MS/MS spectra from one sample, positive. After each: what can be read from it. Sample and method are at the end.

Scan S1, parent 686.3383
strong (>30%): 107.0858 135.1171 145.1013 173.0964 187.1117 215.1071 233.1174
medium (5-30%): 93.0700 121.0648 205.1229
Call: Ranked ion formulas (unconfirmed): C33H52NO14+ (100% of fragment height). The first would be C33H48O14 as [M+NH4]+. If C33H52NO14+: assigned ions: 233.1174 C14H17O3+, 215.1071 C14H15O2+, 173.0964 C12H13O+. Elutes at 3.7 min.

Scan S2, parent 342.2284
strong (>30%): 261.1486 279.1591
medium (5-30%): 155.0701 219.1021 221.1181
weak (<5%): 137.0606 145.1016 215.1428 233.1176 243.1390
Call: Ranked ion formulas (unconfirmed): C18H32NO5+ (74% of fragment height). If C18H32NO5+: assigned ions: 279.1591 C16H23O4+, 261.1486 C16H21O3+, 155.0701 C8H11O3+. Elutes at 3.7 min.

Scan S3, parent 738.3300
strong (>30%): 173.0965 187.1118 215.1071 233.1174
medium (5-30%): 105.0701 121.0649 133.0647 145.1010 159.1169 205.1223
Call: Ranked ion formulas (unconfirmed): C31H52N3O17+ (97% of fragment height). By mass alone: 159.1169 C12H15+, 145.1010 C11H13+, 121.0649 C8H9O+, 105.0701 C8H9+. Elutes at 3.8 min.

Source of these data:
Organism: Cucumis melo
Mass spectrometer: q-exactive
Treatment: untreated seeds (control)
Time: 45 days plant
Material: leaf
Dataset: Bacterized plants 2 - control and 3610
Tags: Bacillus, melon
Repository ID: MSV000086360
